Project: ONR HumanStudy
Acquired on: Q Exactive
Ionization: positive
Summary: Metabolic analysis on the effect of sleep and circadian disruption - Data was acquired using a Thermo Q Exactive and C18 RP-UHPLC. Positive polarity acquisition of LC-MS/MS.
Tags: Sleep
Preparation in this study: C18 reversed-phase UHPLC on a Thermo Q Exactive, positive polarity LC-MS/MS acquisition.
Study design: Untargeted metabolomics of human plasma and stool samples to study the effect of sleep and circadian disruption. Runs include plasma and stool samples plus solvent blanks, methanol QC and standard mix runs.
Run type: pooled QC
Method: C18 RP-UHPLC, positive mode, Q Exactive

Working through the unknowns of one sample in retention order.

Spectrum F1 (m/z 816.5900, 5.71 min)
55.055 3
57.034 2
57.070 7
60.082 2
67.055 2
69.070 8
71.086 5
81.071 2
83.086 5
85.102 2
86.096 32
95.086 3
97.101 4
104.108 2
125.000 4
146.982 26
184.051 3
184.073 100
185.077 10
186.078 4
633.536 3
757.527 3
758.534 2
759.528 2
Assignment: Tentative composition C48H83NO7P+. Another ion of the same compound would help confirm this. (p = 0.56)

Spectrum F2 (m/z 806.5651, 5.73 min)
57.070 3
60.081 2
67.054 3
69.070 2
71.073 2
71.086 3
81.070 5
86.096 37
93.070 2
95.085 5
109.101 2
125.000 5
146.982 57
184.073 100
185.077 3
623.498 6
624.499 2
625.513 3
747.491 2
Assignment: Tentative composition C44H82NNaO8P+. This scan alone may not settle the call. (p = 0.78)

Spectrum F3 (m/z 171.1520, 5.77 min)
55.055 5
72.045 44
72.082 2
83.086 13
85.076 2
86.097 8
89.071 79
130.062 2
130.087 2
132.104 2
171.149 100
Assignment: No formula scored well. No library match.

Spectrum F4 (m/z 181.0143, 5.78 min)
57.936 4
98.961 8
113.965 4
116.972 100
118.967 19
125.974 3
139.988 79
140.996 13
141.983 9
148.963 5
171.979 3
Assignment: Reads as inorganic or metal-containing ion. (p = 0.80)

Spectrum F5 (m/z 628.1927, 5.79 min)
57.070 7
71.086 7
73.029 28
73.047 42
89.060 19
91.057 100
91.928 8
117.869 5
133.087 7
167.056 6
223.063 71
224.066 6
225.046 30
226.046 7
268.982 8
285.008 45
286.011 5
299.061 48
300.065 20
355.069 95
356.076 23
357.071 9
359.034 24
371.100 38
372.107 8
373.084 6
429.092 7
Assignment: Reads as siloxane background ion. (p = 0.95)

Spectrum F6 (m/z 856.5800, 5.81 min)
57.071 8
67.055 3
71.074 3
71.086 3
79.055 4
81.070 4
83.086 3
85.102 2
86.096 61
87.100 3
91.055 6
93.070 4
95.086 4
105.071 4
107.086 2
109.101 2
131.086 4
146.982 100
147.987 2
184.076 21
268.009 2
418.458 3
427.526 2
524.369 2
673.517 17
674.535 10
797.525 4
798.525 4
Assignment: Tentative composition C48H84NNaO8P+. (p = 0.59)

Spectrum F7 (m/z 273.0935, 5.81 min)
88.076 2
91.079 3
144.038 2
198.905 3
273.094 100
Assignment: Ion formula C10H18NaO7+; adduct and structure open. Another ion of the same compound would help confirm this.

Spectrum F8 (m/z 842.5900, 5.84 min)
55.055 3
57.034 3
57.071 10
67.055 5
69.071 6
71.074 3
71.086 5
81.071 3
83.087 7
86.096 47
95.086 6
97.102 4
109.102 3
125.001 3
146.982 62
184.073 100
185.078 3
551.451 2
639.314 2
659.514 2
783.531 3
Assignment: Peaks explained: 184.073 C5H15NO4P+, 86.096 C5H12N+, 83.087 C6H11+, 57.071 C4H9+. Tentatively the lipid PC 38:4;O2 (C46H84NO10P, [M+H]+). (p = 0.56)

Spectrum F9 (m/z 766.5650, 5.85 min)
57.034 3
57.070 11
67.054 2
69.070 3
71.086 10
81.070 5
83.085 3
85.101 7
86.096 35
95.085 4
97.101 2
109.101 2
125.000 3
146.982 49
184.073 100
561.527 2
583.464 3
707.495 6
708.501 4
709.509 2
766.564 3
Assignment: Fragment formulas: 184.073 C5H15NO4P+, 86.096 C5H12N+, 71.086 C5H11+, 57.070 C4H9+. Tentative composition C44H81NO7P+. (p = 0.79)

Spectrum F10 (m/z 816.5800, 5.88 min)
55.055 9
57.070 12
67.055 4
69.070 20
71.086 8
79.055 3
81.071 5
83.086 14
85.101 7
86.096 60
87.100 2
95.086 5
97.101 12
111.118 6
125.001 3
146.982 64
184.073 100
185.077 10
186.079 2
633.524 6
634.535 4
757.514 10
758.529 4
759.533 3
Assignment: Precursor loses C3H9N to 757.514. Tentative composition C46H84NNaO7P+. (p = 0.57)

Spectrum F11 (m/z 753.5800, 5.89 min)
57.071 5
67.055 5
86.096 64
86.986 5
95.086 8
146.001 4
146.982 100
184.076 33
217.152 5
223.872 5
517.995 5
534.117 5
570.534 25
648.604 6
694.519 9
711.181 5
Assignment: Likely the lipid SM 36:1;O2 (C41H83N2O6P, [M+Na]+). This scan alone may not settle the call. (p = 0.76)

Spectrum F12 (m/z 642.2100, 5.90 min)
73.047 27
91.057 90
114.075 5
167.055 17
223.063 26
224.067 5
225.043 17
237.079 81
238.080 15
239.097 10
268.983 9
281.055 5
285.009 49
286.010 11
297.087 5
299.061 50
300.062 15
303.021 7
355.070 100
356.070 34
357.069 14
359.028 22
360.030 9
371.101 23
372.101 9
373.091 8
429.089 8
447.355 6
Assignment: Reads as siloxane background ion. (p = 0.95)

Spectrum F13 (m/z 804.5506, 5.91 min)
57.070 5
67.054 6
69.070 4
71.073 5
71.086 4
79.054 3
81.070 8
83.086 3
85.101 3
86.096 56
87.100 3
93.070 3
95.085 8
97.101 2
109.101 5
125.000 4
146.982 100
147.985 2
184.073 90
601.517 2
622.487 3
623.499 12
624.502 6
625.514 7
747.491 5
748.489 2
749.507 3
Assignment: Main product ions: 146.982 C2H5NaO4P+, 86.096 C5H12N+. Tentative composition C44H80NNaO8P+. (p = 0.88)

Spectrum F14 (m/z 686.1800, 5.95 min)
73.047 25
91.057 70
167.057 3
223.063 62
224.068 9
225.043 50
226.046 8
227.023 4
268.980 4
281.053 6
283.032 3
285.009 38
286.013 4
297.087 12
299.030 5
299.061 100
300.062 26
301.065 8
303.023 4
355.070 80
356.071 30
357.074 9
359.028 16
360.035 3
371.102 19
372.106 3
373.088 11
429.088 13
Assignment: Reads as siloxane background ion. (p = 0.95)

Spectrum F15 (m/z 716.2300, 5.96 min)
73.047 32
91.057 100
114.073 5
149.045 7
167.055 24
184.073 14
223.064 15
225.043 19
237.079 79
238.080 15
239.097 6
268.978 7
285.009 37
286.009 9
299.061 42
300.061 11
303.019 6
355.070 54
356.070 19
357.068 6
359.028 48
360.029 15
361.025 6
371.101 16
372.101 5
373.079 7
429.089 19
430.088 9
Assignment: Reads as siloxane background ion. (p = 0.95)

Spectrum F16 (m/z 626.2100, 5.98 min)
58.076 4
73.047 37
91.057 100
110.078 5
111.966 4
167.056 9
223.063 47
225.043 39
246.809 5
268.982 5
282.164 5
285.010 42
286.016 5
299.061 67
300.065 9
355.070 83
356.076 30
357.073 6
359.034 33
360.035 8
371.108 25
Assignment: Reads as siloxane background ion. (p = 0.95)

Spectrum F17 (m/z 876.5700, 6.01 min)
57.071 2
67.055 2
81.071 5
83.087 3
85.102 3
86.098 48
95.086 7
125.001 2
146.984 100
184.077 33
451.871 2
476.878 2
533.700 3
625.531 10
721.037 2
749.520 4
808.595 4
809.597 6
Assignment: No formula scored well. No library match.

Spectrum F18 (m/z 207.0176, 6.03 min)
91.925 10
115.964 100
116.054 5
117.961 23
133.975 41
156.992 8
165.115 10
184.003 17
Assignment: Reads as inorganic or metal-containing ion. (p = 0.80)

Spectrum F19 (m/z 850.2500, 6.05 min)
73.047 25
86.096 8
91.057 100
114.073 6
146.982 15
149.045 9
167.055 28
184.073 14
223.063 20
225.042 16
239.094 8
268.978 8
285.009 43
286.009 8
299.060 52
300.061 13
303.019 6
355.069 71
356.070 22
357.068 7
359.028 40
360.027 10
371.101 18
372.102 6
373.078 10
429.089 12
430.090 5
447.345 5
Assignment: Reads as siloxane background ion. (p = 0.95)
